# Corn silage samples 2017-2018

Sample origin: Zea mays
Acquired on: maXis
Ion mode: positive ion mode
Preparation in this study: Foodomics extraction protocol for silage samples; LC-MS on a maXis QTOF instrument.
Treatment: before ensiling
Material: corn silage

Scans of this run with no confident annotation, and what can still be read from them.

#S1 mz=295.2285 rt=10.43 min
[295.2258]=241
[293.1356]=233
[277.2178]=529 (C18H29O2+ (loss of H2O))
[237.1110]=1000
[235.1327]=225
[235.0963]=180
[207.1018]=153
[195.0992]=196
[179.0700]=784
[163.1122]=214 (C11H15O+)
[163.0779]=177
[161.1335]=259 (C12H17+)
[151.1136]=469 (C10H15O+)
[137.0985]=373 (C9H13O+)
[135.1170]=200 (C10H15+)
[133.1028]=162 (C10H13+)
[123.0805]=351 (C8H11O+)
[123.0445]=157 (C7H7O2+)
[121.1032]=295 (C9H13+)
[119.0864]=218 (C9H11+)
[109.1035]=292 (C8H13+)
[109.0669]=174 (C7H9O+)
[107.0885]=239
[105.0716]=206 (C8H9+)
[95.0862]=410 (C7H11+)
[95.0497]=231 (C6H7O+)
[93.0704]=327 (C7H9+)
[81.0710]=155 (C6H9+)
Composition C18H31O3+; not identified further.

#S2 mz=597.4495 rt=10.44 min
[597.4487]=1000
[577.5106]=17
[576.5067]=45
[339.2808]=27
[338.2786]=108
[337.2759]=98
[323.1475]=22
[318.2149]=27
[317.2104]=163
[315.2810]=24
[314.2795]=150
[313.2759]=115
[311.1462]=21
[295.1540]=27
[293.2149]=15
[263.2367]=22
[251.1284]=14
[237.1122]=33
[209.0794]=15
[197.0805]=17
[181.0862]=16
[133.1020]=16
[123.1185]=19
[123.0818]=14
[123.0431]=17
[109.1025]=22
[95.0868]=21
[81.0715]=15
Fragments with one fitting formula: 123.1185 C9H15+, 109.1025 C8H13+, 95.0868 C7H11+, 81.0715 C6H9+.

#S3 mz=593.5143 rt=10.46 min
[576.5054]=114
[575.5032]=249
[338.2787]=153
[337.2751]=732 (C21H37O3+)
[314.2792]=222
[313.2755]=1000 (C19H37O3+)
[264.2428]=34
[263.2384]=141 (C18H31O+)
[257.2503]=65 (C16H33O2+)
[245.2289]=82 (C18H29+)
[239.2384]=65 (C16H31O+)
[163.1507]=34
[161.1333]=43 (C12H17+)
[151.1499]=25
[149.1335]=26
[147.1190]=30
[137.1335]=40
[135.1181]=39
[133.1031]=29
[123.1180]=88 (C9H15+)
[121.1026]=32
[119.0864]=27
[109.1028]=95 (C8H13+)
[97.1021]=41 (C7H13+)
[95.0870]=137 (C7H11+)
[85.1029]=31
[83.0873]=28
[81.0706]=47 (C6H9+)
Ion formula probably C37H69O5+.

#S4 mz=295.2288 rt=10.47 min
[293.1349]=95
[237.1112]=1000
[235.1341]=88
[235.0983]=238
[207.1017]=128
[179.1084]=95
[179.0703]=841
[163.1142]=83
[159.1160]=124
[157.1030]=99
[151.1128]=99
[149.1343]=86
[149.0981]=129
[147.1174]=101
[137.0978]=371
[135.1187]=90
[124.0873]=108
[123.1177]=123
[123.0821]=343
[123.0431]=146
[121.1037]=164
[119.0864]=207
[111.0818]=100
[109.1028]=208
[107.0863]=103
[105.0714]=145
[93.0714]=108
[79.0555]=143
Composition C18H31O3+; not identified further.

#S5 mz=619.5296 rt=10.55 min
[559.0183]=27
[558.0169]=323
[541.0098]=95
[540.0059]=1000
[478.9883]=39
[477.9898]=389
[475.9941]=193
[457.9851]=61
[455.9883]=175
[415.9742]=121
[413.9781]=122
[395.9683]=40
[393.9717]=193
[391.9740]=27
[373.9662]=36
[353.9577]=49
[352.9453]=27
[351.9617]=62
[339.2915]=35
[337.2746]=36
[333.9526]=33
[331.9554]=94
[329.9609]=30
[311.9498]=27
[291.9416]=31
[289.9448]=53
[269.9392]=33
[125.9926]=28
Ion formula probably C39H71O5+. Some main peaks are unassigned, so the spectrum may be mixed.

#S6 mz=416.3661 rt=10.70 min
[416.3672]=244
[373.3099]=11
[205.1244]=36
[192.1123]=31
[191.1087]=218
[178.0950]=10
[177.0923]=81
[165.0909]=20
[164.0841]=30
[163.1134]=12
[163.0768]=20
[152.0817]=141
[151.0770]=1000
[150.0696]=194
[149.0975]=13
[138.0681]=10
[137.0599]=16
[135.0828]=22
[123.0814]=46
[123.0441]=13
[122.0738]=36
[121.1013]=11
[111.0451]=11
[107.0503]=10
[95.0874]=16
Ranked ion formulas (unconfirmed): C26H46N3O+ (score 0.14, explains 79%).

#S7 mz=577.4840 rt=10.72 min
[575.4562]=496
[574.4517]=811
[323.1500]=198
[307.1556]=217
[296.2322]=199
[295.2283]=1000 (C18H31O3+)
[295.1539]=307
[278.2205]=210
[277.2167]=992 (C18H29O2+)
[237.1113]=288
[235.1354]=222 (C14H19O3+)
[209.0803]=235
[195.1010]=214
[193.0847]=194
[165.1289]=353 (C11H17O+)
[149.1344]=236 (C11H17+)
[147.1178]=233 (C11H15+)
[139.1145]=174 (C9H15O+)
[139.0767]=182 (C8H11O2+)
[137.0957]=258
[137.0573]=188
[135.1196]=173 (C10H15+)
[123.1176]=201 (C9H15+)
[123.0823]=270 (C8H11O+)
[123.0429]=337
[121.1032]=201 (C9H13+)
[109.1011]=314 (C8H13+)
[95.0868]=173 (C7H11+)
Ion formula probably C36H65O5+. This spectrum alone may not be enough to confirm it.

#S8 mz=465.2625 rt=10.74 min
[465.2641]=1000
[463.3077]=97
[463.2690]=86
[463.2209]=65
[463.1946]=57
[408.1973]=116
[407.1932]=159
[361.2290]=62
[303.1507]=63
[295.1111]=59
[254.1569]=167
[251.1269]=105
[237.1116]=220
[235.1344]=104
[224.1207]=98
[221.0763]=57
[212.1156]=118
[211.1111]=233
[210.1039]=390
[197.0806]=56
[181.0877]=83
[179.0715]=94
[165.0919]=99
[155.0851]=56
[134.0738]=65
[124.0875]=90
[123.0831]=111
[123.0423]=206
Ranked ion formulas (unconfirmed): C24H37N2O7+ (score 0.13, explains 73%). Fragments with one fitting formula: 123.0831 C8H11O+.

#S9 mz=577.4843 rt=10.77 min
[574.4551]=74
[296.2319]=189
[295.2287]=1000 (C18H31O3+)
[278.2203]=151
[277.2183]=829 (C18H29O2+)
[259.2050]=40
[249.2231]=90 (C17H29O+)
[241.1979]=27
[221.1551]=39
[179.1446]=29
[165.1292]=36
[161.1338]=32
[151.1133]=82 (C10H15O+)
[149.1339]=40
[139.1135]=57 (C9H15O+)
[137.0977]=123 (C9H13O+)
[135.1181]=63 (C10H15+)
[133.1031]=38
[123.1181]=33
[123.0814]=32
[123.0425]=36
[121.1032]=56 (C9H13+)
[109.1025]=58 (C8H13+)
[107.0870]=35
[99.0817]=28
[97.1034]=28
[95.0873]=48 (C7H11+)
[93.0726]=29
Ion formula probably C36H65O5+. This spectrum alone may not be enough to confirm it.

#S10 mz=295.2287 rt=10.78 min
[295.2285]=256 (C18H31O3+ (precursor))
[293.1723]=136
[277.2188]=352 (C18H29O2+ (loss of H2O))
[237.1115]=709
[235.0942]=200
[195.1016]=222
[181.0828]=126
[179.0694]=1000
[165.1289]=175 (C11H17O+)
[151.1130]=529 (C10H15O+)
[137.0963]=372 (C9H13O+)
[137.0609]=121 (C8H9O2+)
[135.1165]=158
[133.1031]=152 (C10H13+)
[123.0824]=290 (C8H11O+)
[123.0434]=147
[121.1025]=207 (C9H13+)
[119.0867]=152 (C9H11+)
[109.1025]=364 (C8H13+)
[109.0668]=113 (C7H9O+)
[107.0864]=179 (C8H11+)
[95.0869]=305 (C7H11+)
[95.0497]=274 (C6H7O+)
[93.0707]=235 (C7H9+)
[81.0708]=156 (C6H9+)
[81.0346]=119 (C5H5O+)
[79.0553]=186 (C6H7+)
[67.0559]=125 (C5H7+)
Composition C18H31O3+; not identified further.

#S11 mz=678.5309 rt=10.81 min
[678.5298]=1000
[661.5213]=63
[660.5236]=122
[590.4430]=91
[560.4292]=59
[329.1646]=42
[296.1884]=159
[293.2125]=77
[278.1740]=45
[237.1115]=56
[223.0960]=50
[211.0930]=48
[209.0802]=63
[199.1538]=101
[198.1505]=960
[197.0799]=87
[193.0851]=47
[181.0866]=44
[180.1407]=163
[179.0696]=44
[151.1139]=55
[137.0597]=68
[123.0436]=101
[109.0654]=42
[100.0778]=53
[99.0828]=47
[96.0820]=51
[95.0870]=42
Neutral losses: H2O to 660.5236. Fragments with one fitting formula: 100.0778 C5H10NO+, 96.0820 C6H10N+.

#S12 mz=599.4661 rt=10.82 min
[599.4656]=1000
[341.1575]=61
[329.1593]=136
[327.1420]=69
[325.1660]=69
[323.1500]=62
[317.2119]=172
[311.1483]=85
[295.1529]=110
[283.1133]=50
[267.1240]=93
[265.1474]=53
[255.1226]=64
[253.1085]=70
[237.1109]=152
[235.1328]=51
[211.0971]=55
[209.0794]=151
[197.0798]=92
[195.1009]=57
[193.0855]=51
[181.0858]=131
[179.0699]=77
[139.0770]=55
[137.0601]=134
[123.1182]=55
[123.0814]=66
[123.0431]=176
Fragments with one fitting formula: 123.1182 C9H15+.

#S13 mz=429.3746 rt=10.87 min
[429.3736]=96 (C29H49O2+ (precursor))
[219.1404]=122 (C14H19O2+)
[209.0796]=51
[205.1235]=152 (C13H17O2+)
[203.1062]=44
[201.1274]=67
[197.0807]=43
[191.1079]=163 (C12H15O2+)
[177.0925]=190 (C11H13O2+)
[175.1122]=57 (C12H15O+)
[166.0958]=99
[165.0926]=1000 (C10H13O2+)
[163.1133]=235 (C11H15O+)
[153.0906]=42
[151.0763]=62 (C9H11O2+)
[150.1015]=47
[149.0981]=126 (C10H13O+)
[139.0767]=47 (C8H11O2+)
[137.0963]=92 (C9H13O+)
[135.0801]=42
[124.0862]=57
[123.0839]=80
[123.0444]=48 (C7H7O2+)
[121.1021]=41 (C9H13+)
[109.1011]=59 (C8H13+)
[109.0662]=47 (C7H9O+)
[99.0433]=45
[97.0642]=45
Composition C29H49O2+; not identified further. This scan alone may not settle the call.
Structure candidates for C29H48O2 [M+H]+, most likely first: C=C(C)CCCC(C)CCCC(C)CCCC1(C)CCc2c(C)c(O)c(C)c(C)c2O1 (30%); C=C(C)C(CCC(C)CCCC(C)C)CCC1(C)CCc2c(C)c(O)c(C)c(C)c2O1 (3%); none of these (67%)

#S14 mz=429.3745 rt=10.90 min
[429.3757]=93 (C29H49O2+ (precursor))
[289.2179]=31
[275.2016]=26
[261.1888]=23
[233.1558]=29
[219.1396]=85 (C14H19O2+)
[205.1236]=124 (C13H17O2+)
[204.1153]=24
[201.1290]=32
[191.1079]=145 (C12H15O2+)
[187.1132]=23
[179.1078]=34
[178.0961]=24
[177.0930]=108 (C11H13O2+)
[175.1137]=50 (C12H15O+)
[173.1343]=35
[166.0965]=91
[165.0926]=1000 (C10H13O2+)
[164.1166]=25
[164.0852]=79
[163.1128]=144 (C11H15O+)
[159.1202]=26
[151.0770]=24
[149.0984]=86 (C10H13O+)
[139.0761]=32
[137.0975]=62 (C9H13O+)
[123.0805]=25
[95.0877]=26
C29H49O2+; most likely C29H48O2 as [M+H]+. No structure assigned.
Structure candidates for C29H48O2 [M+H]+, most likely first: C=C(C)CCCC(C)CCCC(C)CCCC1(C)CCc2c(C)c(O)c(C)c(C)c2O1 (30%); C=C(C)C(CCC(C)CCCC(C)C)CCC1(C)CCc2c(C)c(O)c(C)c(C)c2O1 (3%); none of these (67%)

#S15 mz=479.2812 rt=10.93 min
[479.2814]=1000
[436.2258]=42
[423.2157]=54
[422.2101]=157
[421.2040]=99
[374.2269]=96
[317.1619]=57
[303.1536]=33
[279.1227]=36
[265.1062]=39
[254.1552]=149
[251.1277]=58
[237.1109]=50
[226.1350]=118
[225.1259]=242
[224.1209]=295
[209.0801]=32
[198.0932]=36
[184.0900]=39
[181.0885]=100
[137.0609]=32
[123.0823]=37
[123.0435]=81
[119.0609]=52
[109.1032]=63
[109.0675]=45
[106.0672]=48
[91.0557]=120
Fragments with one fitting formula: 109.1032 C8H13+, 106.0672 C7H8N+, 91.0557 C7H7+. Often a marker: 91.0557 (benzyl or tropylium); isomers are possible.
